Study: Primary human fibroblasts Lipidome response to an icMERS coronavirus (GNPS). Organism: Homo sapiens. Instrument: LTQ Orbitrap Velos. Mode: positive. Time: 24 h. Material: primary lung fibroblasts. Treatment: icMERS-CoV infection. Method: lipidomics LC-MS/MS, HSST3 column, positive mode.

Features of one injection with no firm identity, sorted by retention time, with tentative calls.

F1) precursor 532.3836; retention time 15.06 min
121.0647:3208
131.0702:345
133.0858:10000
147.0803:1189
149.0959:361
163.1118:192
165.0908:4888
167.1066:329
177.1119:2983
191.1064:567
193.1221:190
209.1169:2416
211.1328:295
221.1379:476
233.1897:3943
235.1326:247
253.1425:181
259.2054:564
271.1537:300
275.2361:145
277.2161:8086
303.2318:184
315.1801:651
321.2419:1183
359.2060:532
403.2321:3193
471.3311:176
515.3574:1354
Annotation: [M+NH4]+ of C28H50O8; a weak lead is CC(C)(C)CC(C)(C)c1ccc(OCCOCCOCCOCCOCCOCCOCCO)cc1 or something close to it.
Annotated peaks: 121.0647 C8H9O+; 147.0803 C10H11O+; 165.0908 C10H13O2+; 191.1064 C12H15O2+; 209.1169 C12H17O3+; 233.1897 C16H25O+; 259.2054 C18H27O+; 277.2161 C18H29O2+; 315.1801 C16H27O6+; 359.2060 C18H31O7+; 403.2321 C20H35O8+; 515.3574 C28H51O8+ loss of NH3
Possible structures for C28H50O8 [M+NH4]+ (probability): 43% CC(C)(C)CC(C)(C)c1ccc(OCCOCCOCCOCCOCCOCCOCCO)cc1; 57% something else

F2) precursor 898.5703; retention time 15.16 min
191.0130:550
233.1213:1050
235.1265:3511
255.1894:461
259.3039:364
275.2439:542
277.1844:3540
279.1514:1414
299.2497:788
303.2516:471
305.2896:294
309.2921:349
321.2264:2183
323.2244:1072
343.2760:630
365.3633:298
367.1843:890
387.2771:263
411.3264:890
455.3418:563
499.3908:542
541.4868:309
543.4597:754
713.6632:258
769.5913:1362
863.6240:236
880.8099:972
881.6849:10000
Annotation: The ion is C44H84NO17+. A better scan would help confirm this. Some main peaks are unassigned, so the spectrum may be mixed.

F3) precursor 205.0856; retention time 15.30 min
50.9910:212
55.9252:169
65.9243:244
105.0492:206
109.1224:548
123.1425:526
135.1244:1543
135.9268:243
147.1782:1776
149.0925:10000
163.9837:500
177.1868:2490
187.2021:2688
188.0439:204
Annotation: Tentative composition C12H13O3+. A better scan would help confirm this. Some main peaks are unassigned, so the spectrum may be mixed.

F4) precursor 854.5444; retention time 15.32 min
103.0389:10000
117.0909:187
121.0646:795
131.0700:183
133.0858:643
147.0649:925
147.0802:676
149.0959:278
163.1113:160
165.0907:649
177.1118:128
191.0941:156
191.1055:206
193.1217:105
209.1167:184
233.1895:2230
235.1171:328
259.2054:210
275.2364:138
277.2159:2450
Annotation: [M+NH4]+ of C42H76O16; a weak lead is CCCCCCCCc1ccc(OCCOCCOCCOCCOCCOCCOCCOCCOCCOCCOCCOCCOCCOCC(=O)O)cc1 or something close to it.
Annotated peaks: 103.0389 C4H7O3+; 121.0646 C8H9O+; 133.0858 C6H13O3+; 147.0649 C6H11O4+; 147.0802 C10H11O+; 165.0907 C10H13O2+; 233.1895 C16H25O+; 277.2159 C18H29O2+
Possible structures for C42H76O16 [M+NH4]+ (probability): 30% CCCCCCCCc1ccc(OCCOCCOCCOCCOCCOCCOCCOCCOCCOCCOCCOCCOCCOCC(=O)O)cc1; 12% CC(C)(C)CC(C)(C)c1ccc(OCCOCCOCCOCCOCCOCCOCCOCCOCCOCCOCCOCCOCCOCC(=O)O)cc1 (in silico); 58% something else

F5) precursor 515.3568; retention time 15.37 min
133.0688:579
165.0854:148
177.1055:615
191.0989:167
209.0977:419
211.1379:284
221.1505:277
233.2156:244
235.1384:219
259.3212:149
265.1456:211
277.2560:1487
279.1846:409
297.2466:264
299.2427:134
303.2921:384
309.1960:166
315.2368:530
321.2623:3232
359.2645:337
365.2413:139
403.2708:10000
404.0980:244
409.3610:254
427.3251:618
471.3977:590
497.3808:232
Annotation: [M+H]+ of C28H50O8; best candidate, uncertain: CC(C)(C)CC(C)(C)c1ccc(OCCOCCOCCOCCOCCOCCOCCO)cc1. A better scan would help confirm this.
Annotated peaks: 209.0977 C15H13O+; 321.2623 C17H37O5+; 403.2708 C21H39O7+
Possible structures for C28H50O8 [M+H]+ (probability): 61% CC(C)(C)CC(C)(C)c1ccc(OCCOCCOCCOCCOCCOCCOCCO)cc1; 3% CCCCCCCCc1ccc(OCCOCCOCCOCCOCCOCCOCCO)cc1; 36% something else

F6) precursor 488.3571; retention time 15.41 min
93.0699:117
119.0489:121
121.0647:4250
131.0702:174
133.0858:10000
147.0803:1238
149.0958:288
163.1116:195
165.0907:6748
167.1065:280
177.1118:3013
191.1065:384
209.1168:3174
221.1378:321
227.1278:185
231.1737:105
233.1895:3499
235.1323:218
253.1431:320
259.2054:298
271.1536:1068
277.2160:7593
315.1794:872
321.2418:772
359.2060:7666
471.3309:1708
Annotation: [M+NH4]+ of C26H46O7; a weak lead is CC(C)(C)CC(C)(C)c1ccc(OCCOCCOCCOCCOCCOCCO)cc1 or something close to it.
Annotated peaks: 121.0647 C8H9O+; 147.0803 C10H11O+; 165.0907 C10H13O2+; 209.1168 C12H17O3+; 233.1895 C16H25O+; 271.1536 C14H23O5+; 315.1794 C16H27O6+; 359.2060 C18H31O7+; 471.3309 C26H47O7+ loss of NH3
Possible structures for C26H46O7 [M+NH4]+ (probability): 42% CC(C)(C)CC(C)(C)c1ccc(OCCOCCOCCOCCOCCOCCO)cc1; 58% something else

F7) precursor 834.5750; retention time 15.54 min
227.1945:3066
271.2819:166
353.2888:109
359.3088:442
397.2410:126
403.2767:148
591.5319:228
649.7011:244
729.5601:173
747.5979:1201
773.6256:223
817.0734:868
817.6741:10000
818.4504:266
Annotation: Tentative composition C40H84NO16+. A better scan would help confirm this. Some main peaks are unassigned, so the spectrum may be mixed.

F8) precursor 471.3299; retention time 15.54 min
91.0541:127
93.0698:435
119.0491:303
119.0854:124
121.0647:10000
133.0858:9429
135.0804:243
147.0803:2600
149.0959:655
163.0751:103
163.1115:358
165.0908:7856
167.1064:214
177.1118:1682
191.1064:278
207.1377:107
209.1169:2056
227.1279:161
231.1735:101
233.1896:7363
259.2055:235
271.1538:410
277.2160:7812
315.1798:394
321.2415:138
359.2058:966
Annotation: [M+H]+ of C26H46O7; a weak lead is CC(C)(C)CC(C)(C)c1ccc(OCCOCCOCCOCCOCCOCCO)cc1 or something close to it. Class: Benzene and substituted derivatives.
Annotated peaks: 93.0698 C7H9+; 121.0647 C8H9O+; 147.0803 C10H11O+; 149.0959 C10H13O+; 165.0908 C10H13O2+; 209.1169 C12H17O3+; 233.1896 C16H25O+; 271.1538 C14H23O5+; 277.2160 C18H29O2+; 359.2058 C18H31O7+
Possible structures for C26H46O7 [M+H]+ (probability): 39% CC(C)(C)CC(C)(C)c1ccc(OCCOCCOCCOCCOCCOCCO)cc1; 61% something else

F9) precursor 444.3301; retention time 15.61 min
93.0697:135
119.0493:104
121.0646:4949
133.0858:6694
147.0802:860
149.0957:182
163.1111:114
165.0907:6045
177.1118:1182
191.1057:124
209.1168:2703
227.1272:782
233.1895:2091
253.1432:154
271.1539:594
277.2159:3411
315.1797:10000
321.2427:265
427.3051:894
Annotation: [M+NH4]+ of C24H42O6; best candidate, uncertain: CC(C)(C)CC(C)(C)c1ccc(OCCOCCOCCOCCOCCO)cc1.
Annotated peaks: 121.0646 C8H9O+; 147.0802 C10H11O+; 165.0907 C10H13O2+; 209.1168 C12H17O3+; 227.1272 C12H19O4+; 233.1895 C16H25O+; 271.1539 C14H23O5+; 315.1797 C16H27O6+; 427.3051 C24H43O6+ loss of NH3
Possible structures for C24H42O6 [M+NH4]+ (probability): 58% CC(C)(C)CC(C)(C)c1ccc(OCCOCCOCCOCCOCCO)cc1; 4% CCCCCC(C)(C)c1ccc(OCCOCCOCCOCCOCCO)cc1; 38% something else

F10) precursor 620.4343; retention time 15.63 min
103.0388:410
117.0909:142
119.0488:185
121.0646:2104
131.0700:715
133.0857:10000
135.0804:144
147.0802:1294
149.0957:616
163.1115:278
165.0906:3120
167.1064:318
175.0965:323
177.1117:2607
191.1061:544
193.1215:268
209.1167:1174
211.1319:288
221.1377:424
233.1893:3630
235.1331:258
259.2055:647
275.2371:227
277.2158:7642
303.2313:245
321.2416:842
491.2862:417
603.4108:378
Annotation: [M+NH4]+ of C32H58O10; a weak lead is CCCCCCCCc1ccc(OCCOCCOCCOCCOCCOCCOCCOCCOCCO)cc1 or something close to it. Class: Benzene and substituted derivatives.
Annotated peaks: 103.0388 C4H7O3+; 121.0646 C8H9O+; 131.0700 C6H11O3+; 133.0857 C6H13O3+; 147.0802 C10H11O+; 149.0957 C10H13O+; 165.0906 C10H13O2+; 177.1117 C8H17O4+; 191.1061 C12H15O2+; 209.1167 C12H17O3+; 221.1377 C10H21O5+; 233.1893 C16H25O+; 259.2055 C18H27O+; 277.2158 C18H29O2+; 321.2416 C20H33O3+; 491.2862 C24H43O10+
Possible structures for C32H58O10 [M+NH4]+ (probability): 30% Igepal CA, CC(C)(C)CC(C)(C)c1ccc(OCCOCCOCCOCCOCCOCCOCCOCCOCCO)cc1; 14% CCCCCCCCc1ccc(OCCOCCOCCOCCOCCOCCOCCOCCOCCO)cc1; 56% something else

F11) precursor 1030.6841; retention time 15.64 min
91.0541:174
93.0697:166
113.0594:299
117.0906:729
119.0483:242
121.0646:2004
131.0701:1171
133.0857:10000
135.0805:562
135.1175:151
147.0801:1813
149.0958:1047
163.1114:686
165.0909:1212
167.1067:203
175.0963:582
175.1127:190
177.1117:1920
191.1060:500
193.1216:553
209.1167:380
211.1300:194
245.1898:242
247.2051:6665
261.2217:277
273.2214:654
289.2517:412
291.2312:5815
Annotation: Tentative composition C51H100NO19+.
Annotated peaks: 117.0906 C6H13O2+; 121.0646 C8H9O+; 131.0701 C6H11O3+; 133.0857 C6H13O3+; 135.0805 C9H11O+; 147.0801 C10H11O+; 149.0958 C10H13O+; 163.1114 C11H15O+; 165.0909 C10H13O2+; 175.0963 C8H15O4+; 177.1117 C8H17O4+; 191.1060 C12H15O2+; 193.1216 C12H17O2+; 247.2051 C17H27O+; 273.2214 C19H29O+; 289.2517 C20H33O+; 291.2312 C19H31O2+
Possible structures for C51H96O19 [M+NH4]+ (probability): 39% CCCCCCCCCc1ccc(OCCOCCOCCOCCOCCOCCOCCOCCOCCOCCOCCOCCOCCOCCOCCOCCOCCOCCO)cc1; 61% something else

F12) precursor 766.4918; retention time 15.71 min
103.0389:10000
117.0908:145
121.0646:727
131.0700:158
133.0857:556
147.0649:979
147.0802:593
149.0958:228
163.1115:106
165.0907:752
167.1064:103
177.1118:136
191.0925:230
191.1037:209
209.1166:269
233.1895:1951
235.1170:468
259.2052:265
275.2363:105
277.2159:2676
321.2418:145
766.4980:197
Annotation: [M+NH4]+ of C38H68O14; a weak lead is CCCCCCCCc1ccc(OCCOCCOCCOCCOCCOCCOCCOCCOCCOCCOCCOCC(=O)O)cc1 or something close to it.
Annotated peaks: 103.0389 C4H7O3+; 121.0646 C8H9O+; 133.0857 C6H13O3+; 147.0649 C6H11O4+; 147.0802 C10H11O+; 165.0907 C10H13O2+; 233.1895 C16H25O+; 235.1170 C10H19O6+; 277.2159 C18H29O2+; 766.4980 C38H72NO14+ precursor
Possible structures for C38H68O14 [M+NH4]+ (probability): 20% CCCCCCCCc1ccc(OCCOCCOCCOCCOCCOCCOCCOCCOCCOCCOCCOCC(=O)O)cc1; 13% CC(C)(C)CC(C)(C)c1ccc(OCCOCCOCCOCCOCCOCCOCCOCCOCCOCCOCCOCC(=O)O)cc1 (in silico); 67% something else

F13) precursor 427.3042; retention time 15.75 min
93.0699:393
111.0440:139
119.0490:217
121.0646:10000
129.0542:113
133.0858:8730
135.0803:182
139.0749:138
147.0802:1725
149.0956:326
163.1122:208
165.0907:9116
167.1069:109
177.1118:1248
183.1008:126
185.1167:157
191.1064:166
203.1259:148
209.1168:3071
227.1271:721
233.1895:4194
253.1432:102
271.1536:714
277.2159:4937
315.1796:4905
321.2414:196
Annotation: [M+H]+ of C24H42O6; a weak lead is CC(C)(C)CC(C)(C)c1ccc(OCCOCCOCCOCCOCCO)cc1 or something close to it.
Annotated peaks: 121.0646 C8H9O+; 147.0802 C10H11O+; 165.0907 C10H13O2+; 209.1168 C12H17O3+; 227.1271 C12H19O4+; 233.1895 C16H25O+; 271.1536 C14H23O5+; 277.2159 C18H29O2+; 315.1796 C16H27O6+
Possible structures for C24H42O6 [M+H]+ (probability): 40% CC(C)(C)CC(C)(C)c1ccc(OCCOCCOCCOCCOCCO)cc1; 4% CCCCCC(C)(C)c1ccc(OCCOCCOCCOCCOCCO)cc1; 56% something else

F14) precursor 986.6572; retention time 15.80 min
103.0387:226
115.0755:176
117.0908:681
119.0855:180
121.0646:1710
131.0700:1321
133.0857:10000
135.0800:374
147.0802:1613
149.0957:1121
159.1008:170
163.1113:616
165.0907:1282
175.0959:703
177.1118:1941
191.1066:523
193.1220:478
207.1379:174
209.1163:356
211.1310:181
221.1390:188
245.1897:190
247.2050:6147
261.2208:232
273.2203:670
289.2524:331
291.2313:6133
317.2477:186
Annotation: [M+NH4]+ of C49H92O18; a weak lead is CCCCCCCCCc1ccc(OCCOCCOCCOCCOCCOCCOCCOCCOCCOCCOCCOCCOCCOCCOCCOCCOCCO)cc1 or something close to it.
Annotated peaks: 117.0908 C6H13O2+; 121.0646 C8H9O+; 131.0700 C6H11O3+; 133.0857 C6H13O3+; 147.0802 C10H11O+; 149.0957 C10H13O+; 163.1113 C11H15O+; 165.0907 C10H13O2+; 175.0959 C8H15O4+; 177.1118 C8H17O4+; 191.1066 C12H15O2+; 193.1220 C12H17O2+; 247.2050 C17H27O+; 273.2203 C19H29O+; 291.2313 C19H31O2+
Possible structures for C49H92O18 [M+NH4]+ (probability): 36% CCCCCCCCCc1ccc(OCCOCCOCCOCCOCCOCCOCCOCCOCCOCCOCCOCCOCCOCCOCCOCCOCCO)cc1; 64% something else

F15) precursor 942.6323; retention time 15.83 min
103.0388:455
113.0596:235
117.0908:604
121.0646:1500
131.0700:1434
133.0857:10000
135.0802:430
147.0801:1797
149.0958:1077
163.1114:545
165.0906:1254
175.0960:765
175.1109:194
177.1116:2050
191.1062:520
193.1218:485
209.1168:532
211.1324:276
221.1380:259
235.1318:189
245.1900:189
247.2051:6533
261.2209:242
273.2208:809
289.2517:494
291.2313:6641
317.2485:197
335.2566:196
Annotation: [M+NH4]+ of C47H88O17; a weak lead is CCCCCCCCCc1ccc(OCCOCCOCCOCCOCCOCCOCCOCCOCCOCCOCCOCCOCCOCCOCCOCCO)cc1 or something close to it.
Annotated peaks: 103.0388 C4H7O3+; 117.0908 C6H13O2+; 121.0646 C8H9O+; 131.0700 C6H11O3+; 133.0857 C6H13O3+; 135.0802 C9H11O+; 147.0801 C10H11O+; 149.0958 C10H13O+; 163.1114 C11H15O+; 165.0906 C10H13O2+; 175.0960 C8H15O4+; 177.1116 C8H17O4+; 191.1062 C12H15O2+; 193.1218 C12H17O2+; 209.1168 C12H17O3+; 247.2051 C17H27O+; 273.2208 C19H29O+; 289.2517 C20H33O+; 291.2313 C19H31O2+
Possible structures for C47H88O17 [M+NH4]+ (probability): 19% CCCCCCCCCc1ccc(OCCOCCOCCOCCOCCOCCOCCOCCOCCOCCOCCOCCOCCOCCOCCOCCO)cc1; 5% CCCCCC(C)(CC)c1ccc(OCCOCCOCCOCCOCCOCCOCCOCCOCCOCCOCCOCCOCCOCCOCCOCCO)cc1; 4% CCCCCCC(C)(C)c1ccc(OCCOCCOCCOCCOCCOCCOCCOCCOCCOCCOCCOCCOCCOCCOCCOCCO)cc1; 3% CCCC(C)(CC(C)C)c1ccc(OCCOCCOCCOCCOCCOCCOCCOCCOCCOCCOCCOCCOCCOCCOCCOCCO)cc1; 69% something else

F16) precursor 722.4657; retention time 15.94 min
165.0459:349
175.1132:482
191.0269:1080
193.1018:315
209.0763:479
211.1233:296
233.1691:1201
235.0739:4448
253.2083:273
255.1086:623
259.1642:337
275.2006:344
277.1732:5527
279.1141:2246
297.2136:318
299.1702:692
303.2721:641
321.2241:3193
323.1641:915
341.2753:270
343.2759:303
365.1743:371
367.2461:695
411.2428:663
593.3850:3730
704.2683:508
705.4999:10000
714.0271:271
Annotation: The ion is C36H68NO13+. A better scan would help confirm this. Some main peaks are unassigned, so the spectrum may be mixed.

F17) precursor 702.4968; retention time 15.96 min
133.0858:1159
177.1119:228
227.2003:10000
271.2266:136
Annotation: [M+NH4]+ of C34H68O13; a weak lead is CCCCCCCCCCCC(=O)OCCOCCOCCOCCOCCOCCOCCOCCOCCOCCOCCO or something close to it.
Annotated peaks: 133.0858 C6H13O3+; 227.2003 C14H27O2+
Possible structures for C34H68O13 [M+NH4]+ (probability): 44% CCCCCCCCCCCC(=O)OCCOCCOCCOCCOCCOCCOCCOCCOCCOCCOCCO; 56% something else

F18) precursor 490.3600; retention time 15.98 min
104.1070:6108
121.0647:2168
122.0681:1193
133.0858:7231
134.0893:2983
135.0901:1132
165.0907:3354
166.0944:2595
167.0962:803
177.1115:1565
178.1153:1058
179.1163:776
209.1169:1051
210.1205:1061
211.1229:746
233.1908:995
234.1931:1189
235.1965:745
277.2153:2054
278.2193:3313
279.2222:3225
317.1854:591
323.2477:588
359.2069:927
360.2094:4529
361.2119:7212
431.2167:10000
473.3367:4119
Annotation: Losses from the precursor: NH3 to 473.3367. By mass alone: 104.1070 C5H14NO+. No formula scored well. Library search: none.

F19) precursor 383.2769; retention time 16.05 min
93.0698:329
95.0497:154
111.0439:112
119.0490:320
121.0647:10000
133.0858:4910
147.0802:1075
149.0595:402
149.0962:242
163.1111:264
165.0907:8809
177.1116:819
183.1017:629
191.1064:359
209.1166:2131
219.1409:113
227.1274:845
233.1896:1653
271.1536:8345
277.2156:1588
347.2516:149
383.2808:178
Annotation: [M+H]+ of C22H38O5; a weak lead is Triton X-45(n=4), CC(C)(C)CC(C)(C)c1ccc(OCCOCCOCCOCCO)cc1 or something close to it. Class: Benzene and substituted derivatives.
Annotated peaks: 121.0647 C8H9O+; 147.0802 C10H11O+; 149.0595 C9H9O2+; 165.0907 C10H13O2+; 183.1017 C10H15O3+; 209.1166 C12H17O3+; 227.1274 C12H19O4+; 233.1896 C16H25O+; 271.1536 C14H23O5+; 277.2156 C18H29O2+; 383.2808 C22H39O5+ precursor
Possible structures for C22H38O5 [M+H]+ (probability): 44% Triton X-45(n=4), CC(C)(C)CC(C)(C)c1ccc(OCCOCCOCCOCCO)cc1; 56% something else
